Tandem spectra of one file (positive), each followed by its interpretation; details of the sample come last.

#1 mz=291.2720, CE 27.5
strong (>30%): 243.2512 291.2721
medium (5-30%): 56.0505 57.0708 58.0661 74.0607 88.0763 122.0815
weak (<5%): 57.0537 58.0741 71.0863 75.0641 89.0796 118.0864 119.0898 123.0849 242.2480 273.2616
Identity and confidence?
By mass alone: 88.0763 C4H10NO+, 74.0607 C3H8NO+.

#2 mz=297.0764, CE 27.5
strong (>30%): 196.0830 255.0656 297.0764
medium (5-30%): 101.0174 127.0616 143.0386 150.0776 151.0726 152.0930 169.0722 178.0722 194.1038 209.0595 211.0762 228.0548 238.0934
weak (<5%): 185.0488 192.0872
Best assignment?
Ranked ion formulas (unconfirmed): C10H13N6O3S+, score 0.12. Precursor loses C2H2O to 255.0656, C3H2O3 to 211.0762. By mass alone: 169.0722 C6H9N4O2+, 152.0930 C6H10N5+, 150.0776 C6H8N5+.

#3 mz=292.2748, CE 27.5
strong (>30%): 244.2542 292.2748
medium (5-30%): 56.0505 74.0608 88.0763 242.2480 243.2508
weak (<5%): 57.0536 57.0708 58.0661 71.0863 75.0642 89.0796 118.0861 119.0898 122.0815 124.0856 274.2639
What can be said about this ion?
By mass alone: 88.0763 C4H10NO+.

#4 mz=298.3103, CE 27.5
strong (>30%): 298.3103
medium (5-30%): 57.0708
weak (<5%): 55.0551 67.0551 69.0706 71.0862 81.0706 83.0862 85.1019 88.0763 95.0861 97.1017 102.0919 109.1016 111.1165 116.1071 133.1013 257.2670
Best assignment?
C19H40NO+; most likely C19H39NO as [M+H]+. No structure assigned.
Peaks:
  55.0551: C4H7+
  57.0708: C4H9+
  67.0551: C5H7+
  69.0706: C5H9+
  71.0862: C5H11+
  81.0706: C6H9+
  83.0862: C6H11+
  85.1019: C6H13+
  88.0763: C4H10NO+
  95.0861: C7H11+
  97.1017: C7H13+
  102.0919: C5H12NO+
  109.1016: C8H13+
  111.1165: C8H15+
  116.1071: C6H14NO+
  298.3103: precursor

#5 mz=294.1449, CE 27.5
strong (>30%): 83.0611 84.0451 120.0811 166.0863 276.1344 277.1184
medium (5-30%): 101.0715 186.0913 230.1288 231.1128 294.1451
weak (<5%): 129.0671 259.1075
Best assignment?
Tentatively Gln-Phe, NC(=O)CCC(N)C(=O)NC(Cc1ccccc1)C(=O)O or a related isomer (C14H19N3O4, [M+H]+). Class: Carboxylic acids and derivatives.
Peaks:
  83.0611: C4H7N2+
  84.0451: C4H6NO+
  101.0715: C4H9N2O+
  120.0811: C8H10N+
  166.0863: C9H12NO2+
  186.0913: C12H12NO+
  230.1288: C13H16N3O+
  231.1128: C13H15N2O2+
  276.1344: C14H18N3O3+
  277.1184: C14H17N2O4+
  294.1451: precursor
Chance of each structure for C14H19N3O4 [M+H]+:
  Gln-Phe, NC(=O)CCC(N)C(=O)NC(Cc1ccccc1)C(=O)O 0.70
  something else 0.30

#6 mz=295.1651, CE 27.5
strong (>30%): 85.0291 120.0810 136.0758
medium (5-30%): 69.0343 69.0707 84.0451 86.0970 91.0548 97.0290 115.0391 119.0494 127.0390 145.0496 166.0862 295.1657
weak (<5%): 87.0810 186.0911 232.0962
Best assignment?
[M+H]+ of C15H22N2O4; probably H-Tyr-Leu-OH, CC(C)CC(NC(=O)C(N)Cc1ccc(O)cc1)C(=O)O or a near isomer. Class: Carboxylic acids and derivatives.
Peaks:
  69.0343: C4H5O+
  69.0707: C5H9+
  84.0451: C4H6NO+
  85.0291: C4H5O2+
  86.0970: C5H12N+
  87.0810: C5H11O+
  91.0548: C7H7+
  97.0290: C5H5O2+
  115.0391: C5H7O3+
  119.0494: C8H7O+
  120.0810: C8H10N+
  127.0390: C6H7O3+
  136.0758: C8H10NO+
  145.0496: C6H9O4+
  166.0862: C9H12NO2+
  186.0911: C12H12NO+
  295.1657: precursor
Chance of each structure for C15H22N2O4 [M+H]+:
  H-Tyr-Ile-OH, CCC(C)C(NC(=O)C(N)Cc1ccc(O)cc1)C(=O)O 0.14
  H-Tyr-Leu-OH, CC(C)CC(NC(=O)C(N)Cc1ccc(O)cc1)C(=O)O 0.13
  something else 0.73

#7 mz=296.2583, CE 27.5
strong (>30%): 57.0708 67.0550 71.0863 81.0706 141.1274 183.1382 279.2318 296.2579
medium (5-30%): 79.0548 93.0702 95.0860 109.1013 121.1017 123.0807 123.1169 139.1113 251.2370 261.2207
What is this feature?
C18H34NO2+; most likely C18H30O2 as [M+NH4]+. No structure assigned.
Peaks:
  57.0708: C4H9+
  67.0550: C5H7+
  71.0863: C5H11+
  79.0548: C6H7+
  81.0706: C6H9+
  93.0702: C7H9+
  95.0860: C7H11+
  109.1013: C8H13+
  121.1017: C9H13+
  123.0807: C8H11O+
  123.1169: C9H15+
  139.1113: C9H15O+
  141.1274: C9H17O+
  183.1382: C11H19O2+
  251.2370: C17H31O+
  279.2318: C18H31O2+
  296.2579: precursor

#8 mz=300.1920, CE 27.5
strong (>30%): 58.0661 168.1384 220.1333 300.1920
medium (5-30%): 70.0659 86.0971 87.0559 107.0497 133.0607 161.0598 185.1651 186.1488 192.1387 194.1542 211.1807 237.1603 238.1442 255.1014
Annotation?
By mass alone: 168.1384 C10H18NO+, 107.0497 C7H7O+, 87.0559 C3H7N2O+, 86.0971 C5H12N+.

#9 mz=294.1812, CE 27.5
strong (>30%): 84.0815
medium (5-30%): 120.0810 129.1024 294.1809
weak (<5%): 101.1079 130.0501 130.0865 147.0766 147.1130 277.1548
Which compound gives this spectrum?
Tentatively Lysylphenylalanine, NCCCCC(N)C(=O)NC(Cc1ccccc1)C(=O)O or a related isomer (C15H23N3O3, [M+H]+).
Peaks:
  84.0815: C5H10N+
  101.1079: C5H13N2+
  120.0810: C8H10N+
  129.1024: C6H13N2O+
  147.1130: C6H15N2O2+
  277.1548: C15H21N2O3+
  294.1809: precursor
Chance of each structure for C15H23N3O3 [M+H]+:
  Lysylphenylalanine, NCCCCC(N)C(=O)NC(Cc1ccccc1)C(=O)O 0.59
  phenylalanyllysine, NCCCCC(NC(=O)C(N)Cc1ccccc1)C(=O)O 0.06
  something else 0.35

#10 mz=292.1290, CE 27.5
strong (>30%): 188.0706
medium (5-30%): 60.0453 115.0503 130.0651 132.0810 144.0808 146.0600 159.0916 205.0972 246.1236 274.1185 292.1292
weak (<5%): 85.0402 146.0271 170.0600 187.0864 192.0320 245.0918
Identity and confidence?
[M+H]+ of C14H17N3O4; probably NC(CO)C(=O)NC(Cc1c[nH]c2ccccc12)C(=O)O or a near isomer. Class: Carboxylic acids and derivatives.
Peaks:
  60.0453: C2H6NO+
  115.0503: C4H7N2O2+
  130.0651: C9H8N+
  132.0810: C9H10N+
  144.0808: C10H10N+
  146.0600: C9H8NO+
  159.0916: C10H11N2+
  188.0706: C11H10NO2+
  205.0972: C11H13N2O2+
  246.1236: C13H16N3O2+
  274.1185: C14H16N3O3+
  292.1292: precursor
Chance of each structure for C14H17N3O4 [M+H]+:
  NC(CO)C(=O)NC(Cc1c[nH]c2ccccc12)C(=O)O 0.74
  something else 0.26

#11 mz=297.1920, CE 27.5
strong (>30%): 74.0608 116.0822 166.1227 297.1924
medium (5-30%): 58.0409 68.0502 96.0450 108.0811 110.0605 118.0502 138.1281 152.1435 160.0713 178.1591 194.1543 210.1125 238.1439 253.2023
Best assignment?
Precursor loses CO2 to 253.2023. By mass alone: 166.1227 C10H16NO+, 152.1435 C10H18N+, 138.1281 C9H16N+, 118.0502 C4H8NO3+, 116.0822 C4H10N3O+, 110.0605 C6H8NO+, 108.0811 C7H10N+, 96.0450 C5H6NO+.

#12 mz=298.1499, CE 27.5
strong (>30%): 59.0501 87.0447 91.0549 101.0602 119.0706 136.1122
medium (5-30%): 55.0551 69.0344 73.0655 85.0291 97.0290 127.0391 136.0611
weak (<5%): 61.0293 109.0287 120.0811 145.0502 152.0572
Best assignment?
Ranked ion formulas (unconfirmed): C11H24NO8+, score 0.74. Assuming C11H24NO8+: assigned ions: 127.0391 C6H7O3+, 119.0706 C5H11O3+, 101.0602 C5H9O2+, 97.0290 C5H5O2+, 91.0549 C7H7+, 87.0447 C4H7O2+, 85.0291 C4H5O2+, 73.0655 C4H9O+, 69.0344 C4H5O+, 59.0501 C3H7O+, 55.0551 C4H7+.

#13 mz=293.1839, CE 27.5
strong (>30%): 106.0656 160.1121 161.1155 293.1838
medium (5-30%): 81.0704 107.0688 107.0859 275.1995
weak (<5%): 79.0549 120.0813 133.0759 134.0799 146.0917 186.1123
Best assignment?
By mass alone: 107.0859 C8H11+, 81.0704 C6H9+.

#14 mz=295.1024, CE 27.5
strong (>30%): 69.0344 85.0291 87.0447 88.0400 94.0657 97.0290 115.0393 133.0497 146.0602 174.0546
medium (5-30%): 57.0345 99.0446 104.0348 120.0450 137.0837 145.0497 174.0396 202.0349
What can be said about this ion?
Precursor loses C6H10O5 to 133.0497, C6H12O6 to 115.0393. By mass alone: 145.0497 C6H9O4+, 133.0497 C5H9O4+, 115.0393 C5H7O3+, 104.0348 C3H6NO3+, 99.0446 C5H7O2+, 97.0290 C5H5O2+, 94.0657 C6H8N+, 88.0400 C3H6NO2+, 87.0447 C4H7O2+, 85.0291 C4H5O2+.

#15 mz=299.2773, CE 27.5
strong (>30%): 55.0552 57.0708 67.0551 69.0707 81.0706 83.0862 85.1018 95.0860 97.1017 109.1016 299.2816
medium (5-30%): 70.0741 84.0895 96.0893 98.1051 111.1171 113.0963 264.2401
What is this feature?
Precursor loses H2O + NH3 to 264.2401. By mass alone: 111.1171 C8H15+, 97.1017 C7H13+, 95.0860 C7H11+, 85.1018 C6H13+, 83.0862 C6H11+.

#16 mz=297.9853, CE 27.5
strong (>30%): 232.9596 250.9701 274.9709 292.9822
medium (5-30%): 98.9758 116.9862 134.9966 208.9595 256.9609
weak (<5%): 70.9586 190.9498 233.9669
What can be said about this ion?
Likely inorganic or metal-containing ion.

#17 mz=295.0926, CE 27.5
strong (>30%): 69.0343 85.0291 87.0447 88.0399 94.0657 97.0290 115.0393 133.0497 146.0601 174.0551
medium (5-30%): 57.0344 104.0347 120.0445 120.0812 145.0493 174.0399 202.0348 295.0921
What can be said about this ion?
C13H15N2O6+; most likely C13H14N2O6 as [M+H]+. No structure assigned.
Peaks:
  57.0344: C3H5O+
  69.0343: C4H5O+
  85.0291: C4H5O2+
  87.0447: C4H7O2+
  88.0399: C3H6NO2+
  94.0657: C6H8N+
  97.0290: C5H5O2+
  104.0347: C3H6NO3+
  115.0393: C5H7O3+
  120.0445: C7H6NO+
  120.0812: C8H10N+
  133.0497: C5H9O4+
  145.0493: C6H9O4+
  146.0601: C9H8NO+
  174.0399: C6H8NO5+
  174.0551: C10H8NO2+
  202.0348: C7H8NO6+
  295.0921: precursor

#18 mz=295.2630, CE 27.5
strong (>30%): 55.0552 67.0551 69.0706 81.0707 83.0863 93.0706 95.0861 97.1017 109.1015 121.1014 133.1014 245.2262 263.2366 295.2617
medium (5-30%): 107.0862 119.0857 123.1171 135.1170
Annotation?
A weak lead: FA 18:1;O methyl ester, C19H36O3, [M+H-H2O]+.
Peaks:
  55.0552: C4H7+
  67.0551: C5H7+
  69.0706: C5H9+
  81.0707: C6H9+
  83.0863: C6H11+
  93.0706: C7H9+
  95.0861: C7H11+
  97.1017: C7H13+
  107.0862: C8H11+
  109.1015: C8H13+
  119.0857: C9H11+
  121.1014: C9H13+
  123.1171: C9H15+
  133.1014: C10H13+
  135.1170: C10H15+
  245.2262: C18H29+
  263.2366: C18H31O+
  295.2617: precursor

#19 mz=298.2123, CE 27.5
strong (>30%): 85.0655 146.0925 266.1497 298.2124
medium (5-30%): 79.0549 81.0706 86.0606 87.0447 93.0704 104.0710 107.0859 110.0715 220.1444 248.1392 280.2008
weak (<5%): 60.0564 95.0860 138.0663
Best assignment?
Ion formula probably C15H28N3O3+.
Peaks:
  79.0549: C6H7+
  81.0706: C6H9+
  85.0655: C5H9O+
  86.0606: C4H8NO+
  87.0447: C4H7O2+
  93.0704: C7H9+
  95.0860: C7H11+
  104.0710: C4H10NO2+
  107.0859: C8H11+
  110.0715: C5H8N3+
  138.0663: C6H8N3O+
  146.0925: C5H12N3O2+
  220.1444: C12H18N3O+
  298.2124: precursor

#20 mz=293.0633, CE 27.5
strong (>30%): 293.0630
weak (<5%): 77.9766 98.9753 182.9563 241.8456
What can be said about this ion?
Likely inorganic or metal-containing ion.

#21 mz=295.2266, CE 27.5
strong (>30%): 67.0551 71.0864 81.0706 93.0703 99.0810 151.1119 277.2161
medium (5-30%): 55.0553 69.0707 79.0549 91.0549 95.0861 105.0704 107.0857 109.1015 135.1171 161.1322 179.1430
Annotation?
A weak lead: FA 18:3;O, C18H30O3, [M+H]+.
Peaks:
  55.0553: C4H7+
  67.0551: C5H7+
  69.0707: C5H9+
  71.0864: C5H11+
  79.0549: C6H7+
  81.0706: C6H9+
  91.0549: C7H7+
  93.0703: C7H9+
  95.0861: C7H11+
  99.0810: C6H11O+
  105.0704: C8H9+
  107.0857: C8H11+
  109.1015: C8H13+
  135.1171: C10H15+
  151.1119: C10H15O+
  161.1322: C12H17+
  179.1430: C12H19O+
  277.2161: C18H29O2+

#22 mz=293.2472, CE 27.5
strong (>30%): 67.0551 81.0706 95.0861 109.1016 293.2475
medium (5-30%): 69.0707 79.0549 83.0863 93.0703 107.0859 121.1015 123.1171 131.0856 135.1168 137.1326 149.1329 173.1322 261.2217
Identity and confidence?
A weak lead: FA 18:3 methyl ester, C19H32O2, [M+H]+.
Peaks:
  67.0551: C5H7+
  69.0707: C5H9+
  79.0549: C6H7+
  81.0706: C6H9+
  83.0863: C6H11+
  93.0703: C7H9+
  95.0861: C7H11+
  107.0859: C8H11+
  109.1016: C8H13+
  121.1015: C9H13+
  123.1171: C9H15+
  131.0856: C10H11+
  135.1168: C10H15+
  137.1326: C10H17+
  149.1329: C11H17+
  261.2217: C18H29O+
  293.2475: precursor

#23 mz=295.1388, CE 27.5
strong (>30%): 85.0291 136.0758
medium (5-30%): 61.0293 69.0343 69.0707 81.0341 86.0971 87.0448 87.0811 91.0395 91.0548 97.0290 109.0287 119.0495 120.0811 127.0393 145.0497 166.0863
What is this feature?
By mass alone: 145.0497 C6H9O4+, 136.0758 C8H10NO+, 120.0811 C8H10N+, 97.0290 C5H5O2+, 91.0548 C7H7+, 91.0395 C3H7O3+, 87.0811 C5H11O+, 86.0971 C5H12N+, 85.0291 C4H5O2+, 81.0341 C5H5O+.

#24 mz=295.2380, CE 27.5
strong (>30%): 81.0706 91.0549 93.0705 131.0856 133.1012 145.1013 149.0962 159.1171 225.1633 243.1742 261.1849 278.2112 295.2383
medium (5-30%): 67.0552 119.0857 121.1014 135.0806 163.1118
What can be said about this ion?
Ranked ion formulas (unconfirmed): C17H31N2O2+, score 0.93. If right, neutral C17H30N2O2, [M+H]+. Assuming C17H31N2O2+: main product ions: 278.2112 C17H28NO2+, 163.1118 C11H15O+, 159.1171 C12H15+, 149.0962 C10H13O+, 145.1013 C11H13+, 135.0806 C9H11O+, 133.1012 C10H13+, 131.0856 C10H11+, 121.1014 C9H13+, 119.0857 C9H11+, 93.0705 C7H9+, 91.0549 C7H7+, 81.0706 C6H9+, 67.0552 C5H7+. Precursor loses NH3 to 278.2112.

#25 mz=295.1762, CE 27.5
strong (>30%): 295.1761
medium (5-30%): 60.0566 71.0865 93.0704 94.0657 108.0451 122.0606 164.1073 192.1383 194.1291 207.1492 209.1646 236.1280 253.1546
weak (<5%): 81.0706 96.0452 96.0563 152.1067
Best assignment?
Ranked ion formulas (unconfirmed): C14H23N4O3+, score 0.88. If right, neutral C14H22N4O3, [M+H]+. Assuming C14H23N4O3+: main product ions: 253.1546 C13H21N2O3+, 236.1280 C13H18NO3+, 209.1646 C12H21N2O+, 207.1492 C12H19N2O+, 194.1291 C10H16N3O+, 192.1383 C12H18NO+, 164.1073 C10H14NO+, 152.1067 C9H14NO+, 122.0606 C7H8NO+, 108.0451 C6H6NO+, 96.0563 C4H6N3+, 96.0452 C5H6NO+, 94.0657 C6H8N+, 93.0704 C7H9+, 81.0706 C6H9+, 71.0865 C5H11+.

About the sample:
Source given for the study: Astragalus membranaceus
Mass spectrometer: Q Exactive
Project: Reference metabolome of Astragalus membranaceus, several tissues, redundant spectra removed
